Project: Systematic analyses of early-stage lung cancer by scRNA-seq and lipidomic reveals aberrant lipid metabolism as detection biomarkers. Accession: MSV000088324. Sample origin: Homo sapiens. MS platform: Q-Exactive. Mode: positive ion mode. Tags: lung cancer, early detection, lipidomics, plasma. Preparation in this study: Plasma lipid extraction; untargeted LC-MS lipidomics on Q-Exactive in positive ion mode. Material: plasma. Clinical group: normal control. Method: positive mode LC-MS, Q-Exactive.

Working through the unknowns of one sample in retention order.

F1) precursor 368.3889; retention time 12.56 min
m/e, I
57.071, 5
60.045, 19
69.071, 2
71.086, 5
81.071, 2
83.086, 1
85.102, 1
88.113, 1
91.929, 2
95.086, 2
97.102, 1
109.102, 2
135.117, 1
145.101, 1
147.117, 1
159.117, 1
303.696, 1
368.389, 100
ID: Tentatively N-docosylacetamide, CCCCCCCCCCCCCCCCCCCCCCNC(C)=O or a related isomer (C24H49NO, [M+H]+).
Peaks:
57.071 = C4H9+
60.045 = C2H6NO+
69.071 = C5H9+
71.086 = C5H11+
81.071 = C6H9+
83.086 = C6H11+
85.102 = C6H13+
88.113 = C5H14N+
95.086 = C7H11+
97.102 = C7H13+
109.102 = C8H13+
135.117 = C10H15+
368.389 = precursor
Candidates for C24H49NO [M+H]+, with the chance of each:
N-docosylacetamide, CCCCCCCCCCCCCCCCCCCCCCNC(C)=O (0.53)
not listed (0.47)

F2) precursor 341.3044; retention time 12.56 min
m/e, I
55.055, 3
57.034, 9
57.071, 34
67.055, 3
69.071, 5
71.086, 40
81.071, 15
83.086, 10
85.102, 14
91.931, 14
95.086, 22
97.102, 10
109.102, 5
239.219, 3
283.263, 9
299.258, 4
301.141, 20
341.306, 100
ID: Likely the lipid MG 18:0 (C21H42O4, [M+H-H2O]+).
Peaks:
55.055 = C4H7+
57.034 = C3H5O+
57.071 = C4H9+
67.055 = C5H7+
69.071 = C5H9+
71.086 = C5H11+
81.071 = C6H9+
83.086 = C6H11+
85.102 = C6H13+
95.086 = C7H11+
97.102 = C7H13+
109.102 = C8H13+
283.263 = C18H35O2+ loss of C3H6O
299.258 = C18H35O3+ loss of C3H6
341.306 = precursor

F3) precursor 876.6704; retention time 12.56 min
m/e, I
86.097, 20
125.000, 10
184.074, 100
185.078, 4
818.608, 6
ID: Likely the lipid PC 40:1;O2 (C48H94NO10P, [M+H]+).
Peaks:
86.097 = C5H12N+
125.000 = C2H6O4P+

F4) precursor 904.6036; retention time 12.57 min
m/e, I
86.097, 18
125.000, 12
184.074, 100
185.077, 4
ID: Ion formula probably C51H87NO10P+.
Peaks:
86.097 = C5H12N+
125.000 = C2H6O4P+

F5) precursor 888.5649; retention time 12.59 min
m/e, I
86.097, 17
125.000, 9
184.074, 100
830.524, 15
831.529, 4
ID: Ion formula probably C48H84NNaO10P+. This ion alone may not settle the call.
Peaks:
86.097 = C5H12N+

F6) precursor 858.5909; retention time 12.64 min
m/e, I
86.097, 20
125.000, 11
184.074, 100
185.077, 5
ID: C46H85NO11P+; most likely C46H84NO11P as [M+H]+. No structure assigned. Class: Glycerophospholipids.
Peaks:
86.097 = C5H12N+
125.000 = C2H6O4P+
Candidates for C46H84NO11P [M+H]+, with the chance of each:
CCC=CCC(C=CC1C2CC(OO2)C1CC=CCCCC(=O)OC(COCCCCCCCCCCCCCCCCCC)COP(=O)([O-])OCC[N+](C)(C)C)OO (0.05)
CCCCCCCCCCCCCCCCCC(=O)OCC(COP(=O)([O-])OCC[N+](C)(C)C)OC(=O)CCCC=CCC1C(O)CC(=O)C1C=CC(O)CCCCC (0.04)
not listed (0.91)

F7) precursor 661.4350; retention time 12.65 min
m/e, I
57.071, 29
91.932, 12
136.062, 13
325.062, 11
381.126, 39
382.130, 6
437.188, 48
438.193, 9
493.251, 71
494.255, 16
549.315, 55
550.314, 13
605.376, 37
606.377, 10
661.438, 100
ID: Ion formula probably C42H62O4P+.
Peaks:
57.071 = C4H9+
325.062 = C18H14O4P+
381.126 = C22H22O4P+
437.188 = C26H30O4P+
493.251 = C30H38O4P+ loss of C12H24
549.315 = C34H46O4P+ loss of C8H16
605.376 = C38H54O4P+ loss of C4H8
661.438 = precursor
Candidates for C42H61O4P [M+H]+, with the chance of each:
CC(C)(C)c1ccc(OP2(=O)Oc3c(cc(C(C)(C)C)cc3C(C)(C)C)-c3cc(C(C)(C)C)cc(C(C)(C)C)c3O2)c(C(C)(C)C)c1 (in silico) (0.15)
not listed (0.85)

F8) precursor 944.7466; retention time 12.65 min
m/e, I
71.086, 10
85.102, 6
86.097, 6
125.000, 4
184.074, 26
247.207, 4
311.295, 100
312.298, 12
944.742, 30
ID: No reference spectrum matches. No confident formula. Low-mass fragments fit 86.097 C5H12N+, 85.102 C6H13+, 71.086 C5H11+.

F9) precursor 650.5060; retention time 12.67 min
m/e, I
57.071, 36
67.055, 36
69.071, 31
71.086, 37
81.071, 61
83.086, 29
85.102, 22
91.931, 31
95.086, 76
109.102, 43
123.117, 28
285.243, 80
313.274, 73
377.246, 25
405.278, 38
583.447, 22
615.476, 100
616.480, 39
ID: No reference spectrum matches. No confident formula. Neutral losses: H2O + NH3 to 615.476. Low-mass fragments fit 123.117 C9H15+, 109.102 C8H13+, 95.086 C7H11+, 85.102 C6H13+, 83.086 C6H11+, 81.071 C6H9+, 71.086 C5H11+, 69.071 C5H9+, 67.055 C5H7+, 57.071 C4H9+.

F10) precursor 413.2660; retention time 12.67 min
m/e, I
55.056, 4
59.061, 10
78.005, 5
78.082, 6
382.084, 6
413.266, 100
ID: Composition C24H38NaO4+; not identified further. This scan alone may not settle the call.

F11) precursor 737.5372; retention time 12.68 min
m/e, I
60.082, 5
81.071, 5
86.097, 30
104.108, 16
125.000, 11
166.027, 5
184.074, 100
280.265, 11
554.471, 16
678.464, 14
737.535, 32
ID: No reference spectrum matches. No confident formula. Neutral losses: C3H9N to 678.464. Low-mass fragments fit 104.108 C5H14NO+, 86.097 C5H12N+.

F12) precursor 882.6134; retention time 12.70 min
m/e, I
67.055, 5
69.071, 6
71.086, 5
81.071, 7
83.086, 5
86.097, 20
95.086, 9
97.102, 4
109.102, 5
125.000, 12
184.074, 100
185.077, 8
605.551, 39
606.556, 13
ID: Ion formula probably C45H89NO13P+. This scan alone may not settle the call.
Peaks:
67.055 = C5H7+
69.071 = C5H9+
71.086 = C5H11+
81.071 = C6H9+
83.086 = C6H11+
95.086 = C7H11+
97.102 = C7H13+
109.102 = C8H13+
125.000 = C2H6O4P+
605.551 = C39H73O4+

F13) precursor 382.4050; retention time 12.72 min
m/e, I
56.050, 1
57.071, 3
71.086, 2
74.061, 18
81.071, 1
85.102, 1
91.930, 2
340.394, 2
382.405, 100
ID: Tentatively N-docosyl-N-methylacetamide, CCCCCCCCCCCCCCCCCCCCCCN(C)C(C)=O or a related isomer (C25H51NO, [M+H]+).
Peaks:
56.050 = C3H6N+
57.071 = C4H9+
71.086 = C5H11+
74.061 = C3H8NO+
81.071 = C6H9+
85.102 = C6H13+
340.394 = C23H50N+ loss of C2H2O
382.405 = precursor
Candidates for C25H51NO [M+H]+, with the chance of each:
N-docosyl-N-methylacetamide, CCCCCCCCCCCCCCCCCCCCCCN(C)C(C)=O (0.69)
not listed (0.31)

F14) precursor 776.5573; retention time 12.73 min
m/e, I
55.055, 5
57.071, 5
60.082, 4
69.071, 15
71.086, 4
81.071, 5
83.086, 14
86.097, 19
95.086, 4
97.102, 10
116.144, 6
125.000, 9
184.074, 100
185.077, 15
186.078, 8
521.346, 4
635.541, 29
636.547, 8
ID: Ion formula probably C45H79NO7P+. This scan alone may not settle the call.
Peaks:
55.055 = C4H7+
57.071 = C4H9+
60.082 = C3H10N+
69.071 = C5H9+
71.086 = C5H11+
81.071 = C6H9+
83.086 = C6H11+
86.097 = C5H12N+
95.086 = C7H11+
97.102 = C7H13+
116.144 = C7H18N+
125.000 = C2H6O4P+
521.346 = C30H50O5P+

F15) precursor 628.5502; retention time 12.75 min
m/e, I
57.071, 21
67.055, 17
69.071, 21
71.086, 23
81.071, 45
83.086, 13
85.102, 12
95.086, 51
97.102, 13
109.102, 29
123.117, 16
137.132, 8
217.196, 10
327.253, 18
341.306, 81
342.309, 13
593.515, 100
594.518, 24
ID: Ion formula probably C37H74NO6+.
Peaks:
57.071 = C4H9+
67.055 = C5H7+
69.071 = C5H9+
71.086 = C5H11+
81.071 = C6H9+
83.086 = C6H11+
85.102 = C6H13+
95.086 = C7H11+
97.102 = C7H13+
109.102 = C8H13+
123.117 = C9H15+
137.132 = C10H17+
217.196 = C16H25+
327.253 = C19H35O4+
341.306 = C21H41O3+
593.515 = C37H69O5+ loss of H2O + NH3

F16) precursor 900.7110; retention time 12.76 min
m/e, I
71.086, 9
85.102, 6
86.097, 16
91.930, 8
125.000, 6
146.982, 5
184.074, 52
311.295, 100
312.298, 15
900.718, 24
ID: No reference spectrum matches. No confident formula. Low-mass fragments fit 86.097 C5H12N+, 85.102 C6H13+, 71.086 C5H11+.

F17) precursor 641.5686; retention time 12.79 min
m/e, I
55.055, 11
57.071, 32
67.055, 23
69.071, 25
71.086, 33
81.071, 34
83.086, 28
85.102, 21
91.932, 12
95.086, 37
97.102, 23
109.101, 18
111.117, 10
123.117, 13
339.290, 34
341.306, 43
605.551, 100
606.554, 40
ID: Ion formula probably C39H77O6+.
Peaks:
55.055 = C4H7+
57.071 = C4H9+
67.055 = C5H7+
69.071 = C5H9+
71.086 = C5H11+
81.071 = C6H9+
83.086 = C6H11+
85.102 = C6H13+
95.086 = C7H11+
97.102 = C7H13+
109.101 = C8H13+
111.117 = C8H15+
123.117 = C9H15+
339.290 = C21H39O3+
341.306 = C21H41O3+
605.551 = C39H73O4+ loss of 2 H2O

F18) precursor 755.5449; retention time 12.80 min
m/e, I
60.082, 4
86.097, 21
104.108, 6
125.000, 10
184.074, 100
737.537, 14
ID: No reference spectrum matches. No confident formula. Neutral losses: H2O to 737.537. Low-mass fragments fit 104.108 C5H14NO+, 86.097 C5H12N+.

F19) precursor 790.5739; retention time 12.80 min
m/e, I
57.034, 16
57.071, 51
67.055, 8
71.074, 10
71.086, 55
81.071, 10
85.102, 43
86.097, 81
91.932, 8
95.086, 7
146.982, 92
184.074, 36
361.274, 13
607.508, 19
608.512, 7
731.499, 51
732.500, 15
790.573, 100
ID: Tentatively the lipid PC O-36:4 (C44H82NO7P, [M+Na]+).
Peaks:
57.034 = C3H5O+
57.071 = C4H9+
67.055 = C5H7+
71.086 = C5H11+
81.071 = C6H9+
85.102 = C6H13+
86.097 = C5H12N+
95.086 = C7H11+
146.982 = C2H5NaO4P+
731.499 = C41H73NaO7P+ loss of C3H9N
790.573 = precursor

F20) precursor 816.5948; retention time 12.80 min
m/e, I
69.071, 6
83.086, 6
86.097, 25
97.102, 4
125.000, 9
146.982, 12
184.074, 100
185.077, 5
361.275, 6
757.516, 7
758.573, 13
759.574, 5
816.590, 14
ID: Ion formula probably C46H84NNaO7P+.
Peaks:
69.071 = C5H9+
83.086 = C6H11+
86.097 = C5H12N+
97.102 = C7H13+
146.982 = C2H5NaO4P+
757.516 = C43H75NaO7P+ loss of C3H9N
816.590 = precursor

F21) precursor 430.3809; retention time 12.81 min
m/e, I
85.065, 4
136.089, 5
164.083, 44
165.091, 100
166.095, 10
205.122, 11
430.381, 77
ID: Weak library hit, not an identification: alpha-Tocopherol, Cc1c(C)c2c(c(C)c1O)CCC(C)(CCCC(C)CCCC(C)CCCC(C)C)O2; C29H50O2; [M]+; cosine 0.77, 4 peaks. Candidate ion formulas, none certain: C27H48N3O+ (84% of fragment height).

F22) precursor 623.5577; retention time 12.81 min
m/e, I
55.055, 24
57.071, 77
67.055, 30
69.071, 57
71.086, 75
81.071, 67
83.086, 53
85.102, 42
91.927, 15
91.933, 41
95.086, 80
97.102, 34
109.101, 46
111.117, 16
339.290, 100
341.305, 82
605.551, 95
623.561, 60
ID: C39H75O5+; most likely C39H74O5 as [M+H]+. No structure assigned.
Peaks:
55.055 = C4H7+
57.071 = C4H9+
67.055 = C5H7+
69.071 = C5H9+
71.086 = C5H11+
81.071 = C6H9+
83.086 = C6H11+
85.102 = C6H13+
95.086 = C7H11+
97.102 = C7H13+
109.101 = C8H13+
111.117 = C8H15+
339.290 = C21H39O3+
341.305 = C21H41O3+
605.551 = C39H73O4+ loss of H2O
623.561 = precursor

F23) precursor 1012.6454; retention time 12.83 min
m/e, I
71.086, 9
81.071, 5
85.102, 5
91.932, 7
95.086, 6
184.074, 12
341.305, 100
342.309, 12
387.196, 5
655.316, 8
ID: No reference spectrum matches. No confident formula. Low-mass fragments fit 95.086 C7H11+, 85.102 C6H13+, 71.086 C5H11+.

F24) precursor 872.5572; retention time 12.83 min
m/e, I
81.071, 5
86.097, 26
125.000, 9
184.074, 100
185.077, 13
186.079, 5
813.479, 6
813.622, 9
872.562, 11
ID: Likely the lipid PC 40:6 (C48H84NO8P, [M+K]+). This ion alone may not settle the call.
Peaks:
81.071 = C6H9+
86.097 = C5H12N+
872.562 = precursor

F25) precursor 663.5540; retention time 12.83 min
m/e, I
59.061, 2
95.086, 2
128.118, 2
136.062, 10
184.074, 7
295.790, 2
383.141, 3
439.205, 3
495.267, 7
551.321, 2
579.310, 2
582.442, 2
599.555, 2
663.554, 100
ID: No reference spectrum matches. No confident formula. Low-mass fragments fit 95.086 C7H11+, 59.061 C2H7N2+.
